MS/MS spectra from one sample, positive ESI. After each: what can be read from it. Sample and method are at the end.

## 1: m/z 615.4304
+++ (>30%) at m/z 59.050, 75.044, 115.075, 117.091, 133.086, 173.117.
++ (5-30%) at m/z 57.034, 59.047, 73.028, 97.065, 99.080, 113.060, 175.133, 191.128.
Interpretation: Tentatively CC(O)COC(C)COC(C)COC(COCC(C)OCC(C)OC(C)CO)COCC(C)OCC(C)OC(C)CO or a related isomer (C30H62O12, [M+H]+). Retention time: 7.0 min.
Peak assignments: 57.034: C3H5O+; 59.050: C3H7O+; 73.028: C3H5O2+; 75.044: C3H7O2+; 97.065: C6H9O+; 99.080: C6H11O+; 113.060: C6H9O2+; 115.075: C6H11O2+; 117.091: C6H13O2+; 133.086: C6H13O3+; 173.117: C9H17O3+; 175.133: C9H19O3+; 191.128: C9H19O4+
Chance of each structure for C30H62O12 [M+H]+: CC(O)COC(C)COC(C)COCC(COCC(C)OCC(C)OCC(C)O)OCC(C)OCC(C)OCC(C)O, p=0.07; CC(CO)OCC(C)OCC(C)OCC(C)OCC(C)OCC(C)OCC(C)OCC(C)OCC(C)OCC(O)CO (in silico), p=0.05; COCCOCC(O)COC(C)COC(C)COC(C)COC(C)COC(C)COC(C)COC(C)COC(C)CO, p=0.04; CC(O)COC(C)COC(C)COC(COCC(C)OCC(C)OC(C)CO)COCC(C)OCC(C)OC(C)CO, p=0.03; other, p=0.81

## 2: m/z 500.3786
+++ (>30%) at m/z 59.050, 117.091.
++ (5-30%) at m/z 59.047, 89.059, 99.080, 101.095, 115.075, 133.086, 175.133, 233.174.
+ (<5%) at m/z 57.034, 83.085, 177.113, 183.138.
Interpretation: Likely PPG (8), CC(O)COC(C)COC(C)COC(C)COC(C)COC(C)COC(C)COC(C)CO (C24H50O9, [M+NH4]+). Likely class: Organooxygen compounds. Retention time: 7.1 min.
Peak assignments: 57.034: C3H5O+; 59.050: C3H7O+; 89.059: C4H9O2+ from *COC(C)CO; 99.080: C6H11O+; 101.095: C6H13O+; 115.075: C6H11O2+; 117.091: C6H13O2+; 133.086: C6H13O3+; 175.133: C9H19O3+; 183.138: C11H19O2+; 233.174: C12H25O4+
Chance of each structure for C24H50O9 [M+NH4]+: PPG (8), CC(O)COC(C)COC(C)COC(C)COC(C)COC(C)COC(C)COC(C)CO, p=0.84; other, p=0.16

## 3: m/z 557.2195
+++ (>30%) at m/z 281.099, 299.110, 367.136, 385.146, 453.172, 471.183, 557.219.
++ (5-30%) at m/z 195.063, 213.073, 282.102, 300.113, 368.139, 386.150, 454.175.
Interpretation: Likely CC(O)CC(=O)OC(C)CC(=O)OC(C)CC(=O)OC(C)CC(=O)OC(C)CC(=O)OC(C)CC(=O)O (C24H38O13, [M+Na]+). Retention time: 7.1 min.
Peak assignments: 195.063: C8H12NaO4+; 213.073: C8H14NaO5+; 281.099: C12H18NaO6+; 299.110: C12H20NaO7+; 367.136: C16H24NaO8+; 385.146: C16H26NaO9+; 453.172: C20H30NaO10+; 471.183: C20H32NaO11+; 557.219: C24H38NaO13+ (precursor)
Chance of each structure for C24H38O13 [M+Na]+: CC(O)CC(=O)OC(C)CC(=O)OC(C)CC(=O)OC(C)CC(=O)OC(C)CC(=O)OC(C)CC(=O)O, p=0.79; other, p=0.21

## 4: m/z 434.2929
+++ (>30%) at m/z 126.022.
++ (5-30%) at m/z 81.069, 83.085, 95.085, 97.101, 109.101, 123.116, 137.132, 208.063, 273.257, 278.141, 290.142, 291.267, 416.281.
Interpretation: A weak lead: FA 20:1;O amide of taurine, C22H43NO5S, [M+H]+. Retention time: 7.2 min.
Peak assignments: 81.069: C6H9+; 83.085: C6H11+; 95.085: C7H11+; 97.101: C7H13+; 109.101: C8H13+; 123.116: C9H15+; 126.022: C2H8NO3S+; 137.132: C10H17+; 208.063: C7H14NO4S+; 273.257: C20H33+; 278.141: C12H24NO4S+; 290.142: C13H24NO4S+; 291.267: C20H35O+; 416.281: C22H42NO4S+

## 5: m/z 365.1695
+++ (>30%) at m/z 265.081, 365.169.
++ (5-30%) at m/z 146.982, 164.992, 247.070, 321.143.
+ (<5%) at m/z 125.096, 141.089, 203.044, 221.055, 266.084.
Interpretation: Likely bis(2-butoxyethyl) 2-hydroxyethyl phosphate, CCCCOCCOP(=O)(OCCO)OCCOCCCC (C14H31O7P, [M+Na]+). Likely class: Organic phosphoric acids and derivatives. Retention time: 7.3 min.
Peak assignments: 146.982: C2H5NaO4P+; 164.992: C2H7NaO5P+; 203.044: C6H13NaO4P+; 221.055: C6H15NaO5P+; 247.070: C8H17NaO5P+; 265.081: C8H19NaO6P+; 321.143: C12H27NaO6P+; 365.169: C14H31NaO7P+ (precursor)
Chance of each structure for C14H31O7P [M+Na]+: bis(2-butoxyethyl) 2-hydroxyethyl phosphate, CCCCOCCOP(=O)(OCCO)OCCOCCCC, p=0.74; other, p=0.26

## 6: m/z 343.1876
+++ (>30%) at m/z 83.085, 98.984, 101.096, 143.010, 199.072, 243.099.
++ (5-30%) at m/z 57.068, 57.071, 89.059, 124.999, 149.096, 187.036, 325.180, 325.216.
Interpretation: Tentatively bis(2-butoxyethyl) 2-hydroxyethyl phosphate, CCCCOCCOP(=O)(OCCO)OCCOCCCC (C14H31O7P, [M+H]+). Likely class: Organic phosphoric acids and derivatives. Retention time: 7.3 min.
Peak assignments: 57.071: C4H9+; 83.085: C6H11+; 89.059: C4H9O2+; 98.984: H4O4P+; 101.096: C6H13O+; 124.999: C2H6O4P+; 143.010: C2H8O5P+; 149.096: C10H13O+; 187.036: C4H12O6P+; 199.072: C6H16O5P+; 243.099: C8H20O6P+
Chance of each structure for C14H31O7P [M+H]+: bis(2-butoxyethyl) 2-hydroxyethyl phosphate, CCCCOCCOP(=O)(OCCO)OCCOCCCC, p=0.59; CCCCOCCOCCOP(=O)(O)OCCOCCCC (in silico), p=0.05; other, p=0.36

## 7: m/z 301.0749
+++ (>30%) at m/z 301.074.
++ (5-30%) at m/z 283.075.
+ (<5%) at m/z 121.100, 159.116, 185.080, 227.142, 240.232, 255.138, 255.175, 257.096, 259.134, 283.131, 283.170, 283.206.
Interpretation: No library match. Formula: undetermined. Small ions: 159.116 C12H15+, 121.100 C9H13+. Retention time: 7.4 min.

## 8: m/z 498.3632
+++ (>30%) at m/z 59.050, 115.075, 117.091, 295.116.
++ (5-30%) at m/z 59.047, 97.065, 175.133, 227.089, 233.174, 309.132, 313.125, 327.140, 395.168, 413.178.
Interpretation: Ion C24H52NO9+, likely [M+NH4]+ of C24H48O9; structure open. Likely class: Organooxygen compounds. This scan alone may not settle the call. Retention time: 7.4 min.
Peak assignments: 59.050: C3H7O+; 97.065: C6H9O+; 115.075: C6H11O2+; 117.091: C6H13O2+; 175.133: C9H19O3+; 233.174: C12H25O4+

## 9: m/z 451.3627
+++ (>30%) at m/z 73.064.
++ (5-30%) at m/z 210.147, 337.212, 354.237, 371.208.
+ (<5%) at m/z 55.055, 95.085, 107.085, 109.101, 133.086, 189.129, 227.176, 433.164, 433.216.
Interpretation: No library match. Tentative formulas, best first: C24H51O7+, score 0.56. Top candidate: [M+H]+ of C24H50O7. Under C24H51O7+: main product ions: 109.101 C8H13+, 73.064 C4H9O+, 55.055 C4H7+. Retention time: 7.4 min.

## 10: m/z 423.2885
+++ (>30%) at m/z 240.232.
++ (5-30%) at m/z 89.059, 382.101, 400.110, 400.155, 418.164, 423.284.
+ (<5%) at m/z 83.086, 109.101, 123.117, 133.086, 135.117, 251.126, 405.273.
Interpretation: Ion C20H43N2O5S+, likely [M+H]+ of C20H42N2O5S; structure open. Retention time: 7.5 min.
Peak assignments: 240.232: C15H30NO+; 423.284: C20H43N2O5S+ (precursor)
Chance of each structure for C20H42N2O5S [M+H]+: CCCCCCCCCCCC(=O)NCCC[N+](C)(C)CC(O)CS(=O)(=O)[O-], p=0.43; other, p=0.57

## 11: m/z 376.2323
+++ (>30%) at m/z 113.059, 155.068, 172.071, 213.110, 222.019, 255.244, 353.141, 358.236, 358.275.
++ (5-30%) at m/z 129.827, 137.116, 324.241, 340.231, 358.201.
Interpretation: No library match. Formula: undetermined. Small ions: 172.071 C6H10N3O3+, 113.059 C6H9O2+. Retention time: 7.6 min.

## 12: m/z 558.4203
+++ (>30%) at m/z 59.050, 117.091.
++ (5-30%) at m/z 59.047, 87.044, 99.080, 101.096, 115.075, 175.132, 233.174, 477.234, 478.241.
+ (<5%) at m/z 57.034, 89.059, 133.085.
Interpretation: Tentatively PPG (9), CC(O)COC(C)COC(C)COC(C)COC(C)COC(C)COC(C)COC(C)COC(C)CO (C27H56O10, [M+NH4]+). Likely class: Organooxygen compounds. Retention time: 7.7 min.
Peak assignments: 57.034: C3H5O+; 59.050: C3H7O+; 87.044: C4H7O2+; 89.059: C4H9O2+; 99.080: C6H11O+; 101.096: C6H13O+; 115.075: C6H11O2+; 117.091: C6H13O2+; 133.085: C6H13O3+; 175.132: C9H19O3+; 233.174: C12H25O4+
Chance of each structure for C27H56O10 [M+NH4]+: PPG (9), CC(O)COC(C)COC(C)COC(C)COC(C)COC(C)COC(C)COC(C)COC(C)CO, p=0.69; other, p=0.31

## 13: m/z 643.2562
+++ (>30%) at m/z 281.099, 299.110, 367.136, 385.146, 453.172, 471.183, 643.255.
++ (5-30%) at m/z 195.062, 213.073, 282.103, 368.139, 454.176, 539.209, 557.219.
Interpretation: Likely CC(O)CC(=O)OC(C)CC(=O)OC(C)CC(=O)OC(C)CC(=O)OC(C)CC(=O)OC(C)CC(=O)OC(C)CC(=O)O (C28H44O15, [M+Na]+). Likely class: Carboxylic acids and derivatives. Retention time: 7.7 min.
Peak assignments: 195.062: C8H12NaO4+; 213.073: C8H14NaO5+; 281.099: C12H18NaO6+; 299.110: C12H20NaO7+; 367.136: C16H24NaO8+; 385.146: C16H26NaO9+; 453.172: C20H30NaO10+; 471.183: C20H32NaO11+; 539.209: C24H36NaO12+; 557.219: C24H38NaO13+; 643.255: C28H44NaO15+ (precursor)
Chance of each structure for C28H44O15 [M+Na]+: CC(O)CC(=O)OC(C)CC(=O)OC(C)CC(=O)OC(C)CC(=O)OC(C)CC(=O)OC(C)CC(=O)OC(C)CC(=O)O, p=0.80; other, p=0.20

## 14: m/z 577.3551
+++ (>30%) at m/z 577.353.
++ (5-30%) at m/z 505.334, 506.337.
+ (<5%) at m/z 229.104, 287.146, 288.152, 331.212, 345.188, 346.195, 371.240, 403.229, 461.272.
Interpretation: Ion C27H54NaO11+, likely [M+Na]+ of C27H54O11; structure open. Retention time: 7.7 min.
Peak assignments: 287.146: C12H24NaO6+; 345.188: C15H30NaO7+; 371.240: C18H36NaO6+; 403.229: C18H36NaO8+; 461.272: C21H42NaO9+; 505.334: C24H50NaO9+; 577.353: C27H54NaO11+ (precursor)
Chance of each structure for C27H54O11 [M+Na]+: CC(O)COC(C)COC(C)COC(C)COC(C)COC(C)COC(C)COC(C)COCCC(=O)O, p=0.29; CCCCCCCCOCCOCCOCCOCCOCCOCCOCCOCCOCCC(=O)O, p=0.27; other, p=0.44

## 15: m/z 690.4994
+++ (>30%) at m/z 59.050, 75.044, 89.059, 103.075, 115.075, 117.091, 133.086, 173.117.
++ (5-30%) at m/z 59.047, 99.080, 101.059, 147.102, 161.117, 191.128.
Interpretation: Ion C33H72NO13+, likely [M+NH4]+ of C33H68O13; structure open. Retention time: 7.8 min.
Peak assignments: 59.050: C3H7O+; 75.044: C3H7O2+; 89.059: C4H9O2+; 99.080: C6H11O+; 101.059: C5H9O2+; 103.075: C5H11O2+; 115.075: C6H11O2+; 117.091: C6H13O2+; 133.086: C6H13O3+; 147.102: C7H15O3+; 161.117: C8H17O3+; 173.117: C9H17O3+; 191.128: C9H19O4+

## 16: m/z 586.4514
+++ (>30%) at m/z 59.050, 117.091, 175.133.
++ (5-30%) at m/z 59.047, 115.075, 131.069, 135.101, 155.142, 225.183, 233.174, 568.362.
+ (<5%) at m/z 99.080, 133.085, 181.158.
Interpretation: Ion C29H64NO10+, likely [M+NH4]+ of C29H60O10; structure open. Retention time: 7.8 min.
Peak assignments: 59.050: C3H7O+; 99.080: C6H11O+; 115.075: C6H11O2+; 117.091: C6H13O2+; 131.069: C6H11O3+; 133.085: C6H13O3+; 135.101: C6H15O3+; 155.142: C10H19O+; 175.133: C9H19O3+; 181.158: C12H21O+; 225.183: C14H25O2+; 233.174: C12H25O4+
Chance of each structure for C29H60O10 [M+NH4]+: CCOCC(C)OCC(C)OCC(C)OCC(C)OCC(C)OCC(C)OCC(C)OCC(C)OCC(C)O, p=0.07; CCOC(C)COC(C)COC(C)COC(C)COC(C)COC(C)COC(C)COC(C)COC(C)CO, p=0.07; other, p=0.86

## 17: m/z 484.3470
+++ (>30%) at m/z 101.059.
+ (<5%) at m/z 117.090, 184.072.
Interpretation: Ion C23H50NO9+, likely [M+NH4]+ of C23H46O9; structure open. This scan alone may not settle the call. Retention time: 8.0 min.
Peak assignments: 101.059: C5H9O2+
Chance of each structure for C23H46O9 [M+NH4]+: CC(=O)OC(C)COC(C)COC(C)COC(C)COC(C)COC(C)COC(C)CO (in silico), p=0.09; CC(=O)OCC(C)OCC(C)OCC(C)OCC(C)OCC(C)OCC(C)OCC(C)O (in silico), p=0.08; other, p=0.83

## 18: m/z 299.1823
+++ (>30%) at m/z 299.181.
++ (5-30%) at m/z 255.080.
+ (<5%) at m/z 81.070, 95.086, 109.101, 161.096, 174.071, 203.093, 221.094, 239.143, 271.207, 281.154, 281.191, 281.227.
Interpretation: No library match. Formula: undetermined. Small ions: 109.101 C8H13+, 95.086 C7H11+, 81.070 C6H9+. Retention time: 8.0 min.

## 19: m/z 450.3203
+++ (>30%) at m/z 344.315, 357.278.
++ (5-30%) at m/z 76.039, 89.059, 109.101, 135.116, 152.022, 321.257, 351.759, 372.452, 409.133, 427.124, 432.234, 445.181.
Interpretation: Tentative composition C26H44NO5+. Retention time: 8.0 min.
Peak assignments: 76.039: C2H6NO2+; 109.101: C8H13+; 135.116: C10H15+; 321.257: C24H33+; 357.278: C24H37O2+

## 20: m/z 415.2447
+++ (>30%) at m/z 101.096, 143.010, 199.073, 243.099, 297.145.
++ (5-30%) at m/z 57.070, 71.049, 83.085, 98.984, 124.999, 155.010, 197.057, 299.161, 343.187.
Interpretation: Ion C18H40O8P+, likely [M+H]+ of C18H39O8P; structure open. Likely class: Organic phosphoric acids and derivatives. Retention time: 8.1 min.
Peak assignments: 57.070: C4H9+; 71.049: C4H7O+; 83.085: C6H11+; 98.984: H4O4P+; 101.096: C6H13O+; 124.999: C2H6O4P+; 143.010: C2H8O5P+; 155.010: C3H8O5P+; 197.057: C6H14O5P+; 199.073: C6H16O5P+; 243.099: C8H20O6P+; 297.145: C12H26O6P+; 299.161: C12H28O6P+; 343.187: C14H32O7P+
Chance of each structure for C18H39O8P [M+H]+: bis(2-butoxyethyl) 2-(3-hydroxybutoxy)ethyl phosphate, CCCCOCCOP(=O)(OCCOCCCC)OCCOCCC(C)O, p=0.30; bis(2-butoxyethyl) 2-(2-hydroxybutoxy)ethyl phosphate, CCCCOCCOP(=O)(OCCOCCCC)OCCOCC(O)CC (in silico), p=0.06; bis(2-butoxyethyl) 2-(4-hydroxybutoxy)ethyl phosphate, CCCCOCCOP(=O)(OCCOCCCC)OCCOCCCCO, p=0.05; bis(2-butoxyethyl) 2-(1-hydroxybutoxy)ethyl phosphate, CCCCOCCOP(=O)(OCCOCCCC)OCCOC(O)CCC, p=0.05; other, p=0.54

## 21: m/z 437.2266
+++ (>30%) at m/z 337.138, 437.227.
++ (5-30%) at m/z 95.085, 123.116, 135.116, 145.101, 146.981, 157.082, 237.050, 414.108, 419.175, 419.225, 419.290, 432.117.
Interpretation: [M+Na]+ of C18H39O8P; probably bis(2-butoxyethyl) 2-(3-hydroxybutoxy)ethyl phosphate, CCCCOCCOP(=O)(OCCOCCCC)OCCOCCC(C)O or a near isomer. Retention time: 8.1 min.
Peak assignments: 95.085: C7H11+; 123.116: C9H15+; 135.116: C10H15+; 145.101: C11H13+; 146.981: C2H5NaO4P+; 157.082: C6H14NaO3+; 237.050: C6H15NaO6P+; 337.138: C12H27NaO7P+; 437.227: C18H39NaO8P+ (precursor)
Chance of each structure for C18H39O8P [M+Na]+: bis(2-butoxyethyl) 2-(3-hydroxybutoxy)ethyl phosphate, CCCCOCCOP(=O)(OCCOCCCC)OCCOCCC(C)O, p=0.43; bis(2-butoxyethyl) 2-(4-hydroxybutoxy)ethyl phosphate, CCCCOCCOP(=O)(OCCOCCCC)OCCOCCCCO, p=0.04; other, p=0.53

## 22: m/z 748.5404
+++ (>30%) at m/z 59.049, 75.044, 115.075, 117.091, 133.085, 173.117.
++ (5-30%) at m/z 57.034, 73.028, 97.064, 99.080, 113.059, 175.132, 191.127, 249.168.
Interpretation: Ion C36H78NO14+, likely [M+NH4]+ of C36H74O14; structure open. Retention time: 8.1 min.
Peak assignments: 57.034: C3H5O+; 59.049: C3H7O+; 73.028: C3H5O2+; 75.044: C3H7O2+; 97.064: C6H9O+; 99.080: C6H11O+; 113.059: C6H9O2+; 115.075: C6H11O2+; 117.091: C6H13O2+; 133.085: C6H13O3+; 173.117: C9H17O3+; 175.132: C9H19O3+; 191.127: C9H19O4+; 249.168: C12H25O5+

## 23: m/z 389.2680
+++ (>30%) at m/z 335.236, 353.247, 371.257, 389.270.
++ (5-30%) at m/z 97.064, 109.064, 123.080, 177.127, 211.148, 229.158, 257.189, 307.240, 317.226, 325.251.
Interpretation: Tentatively 12beta-Hydroxy-3-oxochol-4-en-24-oic Acid, CC(CCC(=O)O)C1CCC2C3CCC4=CC(=O)CCC4(C)C3CC(O)C12C or a related isomer (C24H36O4, [M+H]+). Likely class: Steroids and steroid derivatives. Retention time: 8.1 min.
Peak assignments: 97.064: C6H9O+; 109.064: C7H9O+; 123.080: C8H11O+; 177.127: C12H17O+; 211.148: C16H19+; 229.158: C16H21O+; 257.189: C18H25O+; 317.226: C24H29+; 325.251: C23H33O+; 335.236: C24H31O+; 353.247: C24H33O2+; 371.257: C24H35O3+; 389.270: C24H37O4+ (precursor)
Chance of each structure for C24H36O4 [M+H]+: 12beta-Hydroxy-3-oxochol-4-en-24-oic Acid, CC(CCC(=O)O)C1CCC2C3CCC4=CC(=O)CCC4(C)C3CC(O)C12C, p=0.34; 6beta-Hydroxy-3-oxochol-4-en-24-oic Acid, CC(CCC(=O)O)C1CCC2C3CC(O)C4=CC(=O)CCC4(C)C3CCC12C, p=0.05; other, p=0.61

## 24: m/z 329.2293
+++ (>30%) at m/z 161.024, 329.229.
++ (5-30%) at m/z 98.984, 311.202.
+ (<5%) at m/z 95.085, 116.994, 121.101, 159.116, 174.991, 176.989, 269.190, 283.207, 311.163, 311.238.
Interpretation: Ion formula C16H34NaO5+; adduct and structure open. Another ion of the same compound would help confirm this. Retention time: 8.3 min.

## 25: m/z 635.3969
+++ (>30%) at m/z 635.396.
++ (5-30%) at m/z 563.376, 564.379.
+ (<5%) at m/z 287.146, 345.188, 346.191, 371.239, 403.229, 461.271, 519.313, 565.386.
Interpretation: Ion C30H60NaO12+, likely [M+Na]+ of C30H60O12; structure open. Another ion of the same compound would help confirm this. Retention time: 8.3 min.
Peak assignments: 287.146: C12H24NaO6+; 345.188: C15H30NaO7+; 403.229: C18H36NaO8+; 461.271: C21H42NaO9+; 563.376: C27H56NaO10+; 635.396: C30H60NaO12+ (precursor)

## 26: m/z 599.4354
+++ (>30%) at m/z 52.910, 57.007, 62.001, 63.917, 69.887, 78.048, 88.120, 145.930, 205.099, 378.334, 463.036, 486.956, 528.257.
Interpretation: Ion formula C30H63O11+; adduct and structure open. This scan alone may not settle the call. Retention time: 8.3 min.

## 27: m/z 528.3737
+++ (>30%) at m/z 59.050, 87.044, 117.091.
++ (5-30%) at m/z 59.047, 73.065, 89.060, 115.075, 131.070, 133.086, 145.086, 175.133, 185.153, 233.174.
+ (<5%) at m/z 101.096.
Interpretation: Ion C25H54NO10+, likely [M+NH4]+ of C25H50O10; structure open. Retention time: 8.4 min.
Peak assignments: 73.065: C4H9O+; 87.044: C4H7O2+; 89.060: C4H9O2+; 115.075: C6H11O2+; 117.091: C6H13O2+; 131.070: C6H11O3+; 133.086: C6H13O3+; 145.086: C7H13O3+; 175.133: C9H19O3+; 185.153: C11H21O2+; 233.174: C12H25O4+

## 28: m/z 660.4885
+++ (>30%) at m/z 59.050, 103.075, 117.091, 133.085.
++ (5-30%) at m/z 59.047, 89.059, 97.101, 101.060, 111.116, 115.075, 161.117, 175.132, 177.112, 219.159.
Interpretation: Tentatively CCCCCCCCOCCCCOCCOCCOCCOCCOCCOCCOCCOCCOCCOCCO or a related isomer (C32H66O12, [M+NH4]+). Likely class: Organooxygen compounds. Retention time: 8.4 min.
Peak assignments: 59.050: C3H7O+; 89.059: C4H9O2+; 97.101: C7H13+; 101.060: C5H9O2+; 103.075: C5H11O2+; 111.116: C8H15+; 115.075: C6H11O2+; 117.091: C6H13O2+; 133.085: C6H13O3+; 161.117: C8H17O3+; 175.132: C9H19O3+; 177.112: C8H17O4+; 219.159: C11H23O4+

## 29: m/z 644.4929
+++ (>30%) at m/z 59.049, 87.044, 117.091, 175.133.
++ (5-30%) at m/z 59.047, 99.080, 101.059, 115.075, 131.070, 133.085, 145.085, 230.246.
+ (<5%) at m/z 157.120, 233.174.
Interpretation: Tentative composition C32H70NO11+. Retention time: 8.4 min.
Peak assignments: 59.049: C3H7O+; 87.044: C4H7O2+; 99.080: C6H11O+; 101.059: C5H9O2+; 115.075: C6H11O2+; 117.091: C6H13O2+; 131.070: C6H11O3+; 133.085: C6H13O3+; 145.085: C7H13O3+; 175.133: C9H19O3+; 233.174: C12H25O4+
Chance of each structure for C32H66O11 [M+NH4]+: CCOC(C)COC(C)COC(C)COC(C)COC(C)COC(C)COC(C)COC(C)COC(C)COC(C)CO, p=0.21; CCOCC(C)OCC(C)OCC(C)OCC(C)OCC(C)OCC(C)OCC(C)OCC(C)OCC(C)OCC(C)O (in silico), p=0.05; other, p=0.74

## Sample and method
Source given for the study: environmental samples
Mass spectrometer: LTQ Orbitrap Elite
Study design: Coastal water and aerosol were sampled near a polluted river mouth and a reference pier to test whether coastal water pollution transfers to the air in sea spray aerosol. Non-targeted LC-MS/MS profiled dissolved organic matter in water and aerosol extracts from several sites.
Material: aerosol
Setting: coastal air
Method: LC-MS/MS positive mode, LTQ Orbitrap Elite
Latitude and longitude as deposited: 32.63 N, 117.14 W
Study: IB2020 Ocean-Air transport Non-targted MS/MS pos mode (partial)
